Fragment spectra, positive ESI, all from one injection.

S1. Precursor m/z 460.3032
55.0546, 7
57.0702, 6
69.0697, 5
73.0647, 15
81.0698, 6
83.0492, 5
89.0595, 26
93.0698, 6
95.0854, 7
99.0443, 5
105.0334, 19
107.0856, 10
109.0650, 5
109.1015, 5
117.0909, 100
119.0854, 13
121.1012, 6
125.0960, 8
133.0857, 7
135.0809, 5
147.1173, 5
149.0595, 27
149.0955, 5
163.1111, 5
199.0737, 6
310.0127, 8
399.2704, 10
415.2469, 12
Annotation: Small ions: 149.0955 C10H13O+, 133.0857 C6H13O3+, 125.0960 C8H13O+, 121.1012 C9H13+, 119.0854 C9H11+, 117.0909 C6H13O2+, 109.0650 C7H9O+, 107.0856 C8H11+, 95.0854 C7H11+, 93.0698 C7H9+, 89.0595 C4H9O2+, 83.0492 C5H7O+, 81.0698 C6H9+, 73.0647 C4H9O+, 69.0697 C5H9+, 57.0702 C4H9+, 55.0546 C4H7+. Commonly read as 89.0595 (polyethylene glycol unit), though other structures fit. Observed at 5.9 min.

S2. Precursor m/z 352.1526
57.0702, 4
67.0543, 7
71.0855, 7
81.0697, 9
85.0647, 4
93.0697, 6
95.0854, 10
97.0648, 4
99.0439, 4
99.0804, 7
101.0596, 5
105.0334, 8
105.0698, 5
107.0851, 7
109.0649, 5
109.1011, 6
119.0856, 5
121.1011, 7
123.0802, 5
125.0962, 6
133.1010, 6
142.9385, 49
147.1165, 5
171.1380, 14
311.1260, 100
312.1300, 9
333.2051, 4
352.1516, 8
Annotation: Ranked ion formulas (unconfirmed): C15H31NO2PS2+, score 0.18. Small ions: 171.1380 C10H19O2+, 147.1165 C11H15+, 133.1010 C10H13+, 125.0962 C8H13O+, 121.1011 C9H13+, 119.0856 C9H11+, 109.1011 C8H13+, 109.0649 C7H9O+, 107.0851 C8H11+, 99.0804 C6H11O+, 95.0854 C7H11+, 93.0697 C7H9+, 81.0697 C6H9+, 71.0855 C5H11+, 67.0543 C5H7+. Observed at 6.0 min.

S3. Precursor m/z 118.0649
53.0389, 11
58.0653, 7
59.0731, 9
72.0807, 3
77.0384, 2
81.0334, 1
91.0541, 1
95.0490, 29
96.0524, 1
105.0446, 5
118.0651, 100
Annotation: Ion formula C8H8N+; adduct and structure open. Observed at 6.0 min.

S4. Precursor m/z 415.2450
55.0545, 4
57.0701, 5 C4H9+
73.0647, 20 C4H9O+
83.0854, 5 C6H11+
89.0596, 14 C4H9O2+
97.1011, 8 C7H13+
101.0960, 4
105.0334, 4
107.0854, 3
117.0909, 84 C6H13O2+
118.0942, 3
119.0854, 100 C9H11+
120.0887, 6
125.0959, 10 C8H13O+
149.0595, 15 C9H9O2+
189.1119, 7 C9H17O4+
199.0728, 7 C6H16O5P+
215.0674, 3
227.1275, 3
283.0259, 3
299.1613, 2
315.1562, 3
415.2394, 8
Annotation: Likely formula C18H39O8P ([M+H]+, ion C18H40O8P+). A better scan would help confirm this. Observed at 6.0 min.
Ranked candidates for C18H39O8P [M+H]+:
  bis(2-butoxyethyl) 2-(4-hydroxybutoxy)ethyl phosphate, CCCCOCCOP(=O)(OCCOCCCC)OCCOCCCCO, p=19%
  none of these, p=81%

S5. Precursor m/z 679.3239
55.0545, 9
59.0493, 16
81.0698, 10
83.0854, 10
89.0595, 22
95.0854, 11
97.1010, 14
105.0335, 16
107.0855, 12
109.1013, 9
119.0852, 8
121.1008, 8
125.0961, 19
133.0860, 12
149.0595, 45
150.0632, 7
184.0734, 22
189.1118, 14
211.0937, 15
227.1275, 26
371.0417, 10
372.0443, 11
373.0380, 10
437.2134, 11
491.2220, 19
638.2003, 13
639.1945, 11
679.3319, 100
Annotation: Small ions: 133.0860 C6H13O3+, 125.0961 C8H13O+, 121.1008 C9H13+, 119.0852 C9H11+, 109.1013 C8H13+, 107.0855 C8H11+, 97.1010 C7H13+, 95.0854 C7H11+, 89.0595 C4H9O2+, 83.0854 C6H11+, 81.0698 C6H9+, 59.0493 C3H7O+, 55.0545 C4H7+. Commonly read as 133.0860 (polyethylene glycol unit), 89.0595 (polyethylene glycol unit), though other structures fit. Observed at 6.0 min.

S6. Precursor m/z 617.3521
55.0545, 11 C4H7+
59.0494, 28 C3H7O+
67.0543, 10 C5H7+
81.0699, 13 C6H9+
83.0854, 13 C6H11+
89.0596, 18 C4H9O2+
97.1011, 45 C7H13+
103.0753, 10 C5H11O2+
107.0854, 14 C8H11+
121.1011, 22 C9H13+
125.0960, 68 C8H13O+
139.1117, 32 C9H15O+
153.0908, 22 C9H13O2+
159.1376, 11 C9H19O2+
171.1014, 13 C9H15O3+
189.1120, 70 C9H17O4+
203.1276, 41 C10H19O4+
227.1275, 100 C12H19O4+
241.1432, 55 C13H21O4+
245.1380, 11 C12H21O5+
393.2272, 10 C22H33O6+
397.2213, 24 C21H33O7+
411.2372, 56 C22H35O7+
415.2321, 30 C21H35O8+
429.2478, 52 C22H37O8+ (C9H16O4 lost)
563.3196, 11 C31H47O9+ (3 H2O lost)
581.3314, 24 C31H49O10+ (2 H2O lost)
599.3420, 21 C31H51O11+ (H2O lost)
Annotation: Ion formula probably C31H53O12+. Observed at 6.0 min.

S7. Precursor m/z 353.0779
55.0546, 11 C4H7+
57.0703, 9 C4H9+
67.0543, 18 C5H7+
69.0700, 10 C5H9+
71.0856, 11 C5H11+
81.0699, 27 C6H9+
83.0854, 10 C6H11+
85.0649, 10 C5H9O+
93.0699, 14 C7H9+
95.0491, 11 C6H7O+
95.0855, 25 C7H11+
99.0805, 12 C6H11O+
105.0336, 17 C7H5O+
107.0857, 15 C8H11+
109.1009, 25 C8H13+
111.0804, 9 C7H11O+
119.0855, 10 C9H11+
121.1012, 16 C9H13+
123.0804, 9 C8H11O+
123.1167, 10
125.0960, 13 C8H13O+
135.1166, 11 C10H15+
142.9385, 53 C2KO5+
163.1118, 10 C11H15O+ (C7H3KO4 lost)
171.1380, 11
311.1261, 100
312.1284, 21
353.0774, 66 C18H18KO5+ (precursor)
Annotation: Likely formula C18H18O5 ([M+K]+, ion C18H18KO5+). A better scan would help confirm this. Observed at 6.0 min.

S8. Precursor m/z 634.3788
81.0698, 8 C6H9+
83.0854, 12 C6H11+
89.0596, 13 C4H9O2+
93.0698, 8 C7H9+
97.1011, 32 C7H13+
105.0334, 7 C7H5O+
107.0854, 10 C8H11+
121.1011, 15 C9H13+
125.0960, 52 C8H13O+
139.1116, 25 C9H15O+
149.0595, 10 C9H9O2+
153.0907, 19 C9H13O2+
171.1013, 11 C9H15O3+
189.1120, 60 C9H17O4+
203.1275, 32 C10H19O4+
227.1275, 100 C12H19O4+
241.1431, 50 C13H21O4+
245.1376, 10 C12H21O5+
393.2266, 10
397.2217, 28 C21H33O7+
411.2372, 53 C22H35O7+
412.2404, 8
415.2319, 37 C21H35O8+
429.2475, 63 C22H37O8+
430.2516, 9
563.3209, 11 C31H47O9+ (H9NO3 lost)
581.3315, 31 C31H49O10+ (2 H2O + NH3 lost)
599.3417, 28 C31H51O11+ (H2O + NH3 lost)
Annotation: Ion formula probably C31H56NO12+. Observed at 6.0 min.

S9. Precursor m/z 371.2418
55.0545, 17 C4H7+
57.0701, 84 C4H9+
67.0543, 22 C5H7+
69.0336, 5 C4H5O+
69.0699, 5 C5H9+
79.0542, 6 C6H7+
81.0698, 10 C6H9+
83.0854, 22 C6H11+
89.0597, 18 C4H9O2+
93.0698, 23 C7H9+
95.0854, 6 C7H11+
97.1011, 57 C7H13+
105.0335, 4 C7H5O+
107.0855, 17 C8H11+
109.1012, 28 C8H13+
111.0803, 11 C7H11O+
125.0960, 75 C8H13O+
127.1116, 45 C8H15O+
133.0859, 9 C6H13O3+
135.0804, 8 C9H11O+
143.1066, 7 C8H15O2+
153.0913, 6 C9H13O2+
171.1015, 7 C9H15O3+
189.1120, 59 C9H17O4+ (C11H18O2 lost)
227.1273, 19 C12H19O4+ (C8H16O2 lost)
245.0687, 5
268.2632, 14
371.2419, 100 C20H35O6+ (precursor)
Annotation: Ion formula probably C20H35O6+. Observed at 6.0 min.

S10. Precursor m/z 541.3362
55.0545, 19 C4H7+
59.0494, 12 C3H7O+
67.0543, 52 C5H7+
81.0698, 22 C6H9+
83.0854, 24 C6H11+
89.0596, 38 C4H9O2+
93.0699, 13 C7H9+
95.0854, 19 C7H11+
97.1011, 64 C7H13+
107.0854, 32 C8H11+
109.1011, 75 C8H13+
119.0854, 11 C9H11+
125.0960, 100 C8H13O+
133.0859, 26 C6H13O3+
135.0805, 12 C9H11O+
143.1065, 19 C8H15O2+
153.0908, 21 C9H13O2+
155.1064, 12 C9H15O2+
173.1175, 20 C9H17O3+
189.1120, 95 C9H17O4+
197.1900, 12 C13H25O+
227.1276, 45 C12H19O4+
279.1953, 11 C17H27O3+
353.2325, 15 C20H33O5+ (C9H16O4 lost)
369.2267, 47 C20H33O6+ (C9H16O3 lost)
399.2370, 25 C21H35O7+ (C8H14O2 lost)
409.0905, 13
541.3389, 63 C29H49O9+ (precursor)
Annotation: Ion formula probably C29H49O9+. A better scan would help confirm this. Observed at 6.0 min.

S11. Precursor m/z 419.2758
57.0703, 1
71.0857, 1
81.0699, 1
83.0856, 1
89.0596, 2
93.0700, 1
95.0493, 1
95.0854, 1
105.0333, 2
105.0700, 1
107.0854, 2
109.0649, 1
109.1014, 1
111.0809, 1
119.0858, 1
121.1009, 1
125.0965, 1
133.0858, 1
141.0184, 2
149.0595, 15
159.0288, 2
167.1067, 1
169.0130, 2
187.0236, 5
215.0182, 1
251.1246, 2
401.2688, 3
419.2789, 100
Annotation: Small ions: 167.1067 C10H15O2+, 159.0288 C6H7O5+, 141.0184 C6H5O4+, 133.0858 C6H13O3+, 125.0965 C8H13O+, 121.1009 C9H13+, 119.0858 C9H11+, 109.1014 C8H13+, 109.0649 C7H9O+, 107.0854 C8H11+, 95.0854 C7H11+, 93.0700 C7H9+, 89.0596 C4H9O2+, 81.0699 C6H9+, 71.0857 C5H11+, 57.0703 C4H9+. Commonly read as 89.0596 (polyethylene glycol unit), though other structures fit. Observed at 6.0 min.

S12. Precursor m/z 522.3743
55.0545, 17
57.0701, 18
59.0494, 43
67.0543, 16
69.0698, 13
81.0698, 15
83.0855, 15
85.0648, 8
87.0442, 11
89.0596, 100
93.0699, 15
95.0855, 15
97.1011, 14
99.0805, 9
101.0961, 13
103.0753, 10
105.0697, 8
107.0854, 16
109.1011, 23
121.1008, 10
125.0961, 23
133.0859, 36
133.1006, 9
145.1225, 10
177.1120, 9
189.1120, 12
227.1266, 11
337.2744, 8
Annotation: Ranked ion formulas (unconfirmed): C25H52N3O8+, score 0.09. Small ions: 145.1225 C8H17O2+, 133.1006 C10H13+, 133.0859 C6H13O3+, 125.0961 C8H13O+, 121.1008 C9H13+, 109.1011 C8H13+, 107.0854 C8H11+, 105.0697 C8H9+, 103.0753 C5H11O2+, 101.0961 C6H13O+, 99.0805 C6H11O+, 97.1011 C7H13+, 95.0855 C7H11+, 93.0699 C7H9+, 89.0596 C4H9O2+, 87.0442 C4H7O2+, 85.0648 C5H9O+, 83.0855 C6H11+, 81.0698 C6H9+, 69.0698 C5H9+, 67.0543 C5H7+, 59.0494 C3H7O+, 57.0701 C4H9+, 55.0545 C4H7+. Commonly read as 133.0859 (polyethylene glycol unit), 89.0596 (polyethylene glycol unit), though other structures fit. Observed at 6.0 min.

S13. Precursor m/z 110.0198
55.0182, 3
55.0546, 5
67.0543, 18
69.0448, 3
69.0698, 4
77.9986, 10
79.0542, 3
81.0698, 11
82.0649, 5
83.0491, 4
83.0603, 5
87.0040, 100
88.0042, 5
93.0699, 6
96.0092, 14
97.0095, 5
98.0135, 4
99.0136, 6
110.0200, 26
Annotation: Unknown. Observed at 6.0 min.

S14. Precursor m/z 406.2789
55.0546, 5 C4H7+
57.0338, 5 C3H5O+
57.0701, 22 C4H9+
67.0542, 7 C5H7+
81.0697, 6 C6H9+
83.0854, 8 C6H11+
89.0595, 8 C4H9O2+
93.0698, 7 C7H9+
95.0854, 8 C7H11+
97.1011, 20 C7H13+
107.0855, 10 C8H11+
109.1010, 13 C8H13+
125.0960, 32 C8H13O+
127.1116, 20 C8H15O+
135.0803, 5 C9H11O+
145.1223, 5 C8H17O2+
149.0594, 10 C9H9O2+
153.0909, 5 C9H13O2+
171.1015, 6 C9H15O3+
189.1119, 40 C9H17O4+
201.1483, 100 C11H21O3+
202.1513, 7
227.1274, 52
228.1319, 5
245.1379, 65 C12H21O5+ (C8H19NO2 lost)
246.1409, 6
371.2423, 31 C20H35O6+ (H2O + NH3 lost)
406.2729, 7
Annotation: Ion formula probably C20H40NO7+. Observed at 6.0 min.

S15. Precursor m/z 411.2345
55.0545, 2 C4H7+
57.0702, 4 C4H9+
59.0493, 2 C3H7O+
67.0542, 3 C5H7+
69.0699, 2 C5H9+
71.0492, 3 C4H7O+
81.0698, 3 C6H9+
83.0852, 2 C6H11+
89.0596, 5 C4H9O2+
93.0699, 3 C7H9+
95.0856, 3 C7H11+
97.1012, 2 C7H13+
99.0440, 4 C5H7O2+
105.0697, 2 C8H9+
107.0854, 3 C8H11+
109.0647, 2 C7H9O+
109.1011, 4 C8H13+
111.0801, 2 C7H11O+
119.0853, 2 C9H11+
121.1010, 3 C9H13+
125.0959, 4 C8H13O+
127.1118, 4 C8H15O+
197.0126, 2
199.1694, 4 C12H23O2+
201.1482, 9 C11H21O3+
211.0940, 18 C9H16NaO4+
267.1207, 4 C12H20NaO5+ (C8H16O2 lost)
411.2348, 100 C20H36NaO7+ (precursor)
Annotation: Ion formula probably C20H36NaO7+. Observed at 6.0 min.

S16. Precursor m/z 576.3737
55.0545, 16 C4H7+
59.0494, 21 C3H7O+
67.0543, 37 C5H7+
79.0541, 12 C6H7+
81.0699, 14 C6H9+
83.0855, 24 C6H11+
89.0596, 23 C4H9O2+
95.0854, 16 C7H11+
97.1011, 61 C7H13+
107.0854, 27 C8H11+
109.1011, 69 C8H13+
125.0960, 95 C8H13O+
143.1065, 17 C8H15O2+
153.0907, 15 C9H13O2+
155.1065, 12 C9H15O2+
171.1010, 13 C9H15O3+
173.1173, 29 C9H17O3+
189.1120, 100 C9H17O4+
227.1276, 87 C12H19O4+
229.1430, 22 C12H21O4+
245.1378, 26 C12H21O5+
353.2312, 13 C20H33O5+
369.2265, 67 C20H33O6+
371.2427, 37 C20H35O6+
387.2375, 31 C20H35O7+ (C9H19NO3 lost)
399.2372, 76 C21H35O7+ (C8H19NO3 lost)
523.3292, 13
541.3367, 71 C29H49O9+ (H2O + NH3 lost)
Annotation: Ion formula probably C29H54NO10+. Observed at 6.0 min.

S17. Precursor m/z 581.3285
55.0545, 2 C4H7+
59.0494, 3 C3H7O+
67.0543, 3 C5H7+
81.0700, 2 C6H9+
83.0854, 3 C6H11+
89.0596, 4 C4H9O2+
93.0698, 2 C7H9+
95.0854, 3 C7H11+
97.1011, 4 C7H13+
107.0855, 4 C8H11+
109.1011, 5 C8H13+
121.1010, 2 C9H13+
123.0415, 3 C5H8NaO2+
125.0960, 7 C8H13O+
133.0860, 2 C6H13O3+
133.1010, 1 C10H13+
143.1065, 2 C8H15O2+
153.0905, 2 C9H13O2+
183.0997, 3 C8H16NaO3+
189.1120, 5 C9H17O4+
195.0991, 5 C9H16NaO3+
211.0937, 4 C9H16NaO4+
227.1274, 5 C12H19O4+
371.2435, 2 C20H35O6+
393.2243, 13 C20H34NaO6+ (C9H16O4 lost)
409.2188, 10 C20H34NaO7+ (C9H16O3 lost)
421.2182, 8 C21H34NaO7+ (C8H16O3 lost)
581.3289, 100 C29H50NaO10+ (precursor)
Annotation: Ion formula probably C29H50NaO10+. Observed at 6.0 min.

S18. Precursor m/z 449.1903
71.0491, 2
115.0752, 46 C6H11O2+
146.9817, 3
221.0547, 100 C6H15NaO5P+
222.0579, 4
262.0811, 3
335.1226, 57 C12H25NaO7P+ (C6H10O2 lost)
336.1261, 5
Annotation: Likely formula C18H35O9P ([M+Na]+, ion C18H35NaO9P+). Observed at 6.1 min.
Ranked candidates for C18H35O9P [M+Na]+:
  CCCCOCCOP(=O)(OCCOC(=O)CCC)OCCOC(=O)CCC (in silico), p=13%
  CCCCOCCOP(=O)(OCCOC(=O)C(C)C)OCCOC(=O)C(C)C (in silico), p=6%
  none of these, p=81%

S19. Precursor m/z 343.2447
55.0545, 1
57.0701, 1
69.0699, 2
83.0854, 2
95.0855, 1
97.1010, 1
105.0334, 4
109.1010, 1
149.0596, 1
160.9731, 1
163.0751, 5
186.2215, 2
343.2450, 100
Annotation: Ion formula probably C17H36NaO5+. Another ion of the same compound would help confirm this. Observed at 6.1 min.

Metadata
Source given for the study: built environment
MS platform: Q Exactive
Sample metadata: extract: 50% ethanol; method: C18 positive ESI Q Exactive Plus; surface location: floor_addIfOfficeOrLab; material: metal surface swab; setting: teaching building
Study: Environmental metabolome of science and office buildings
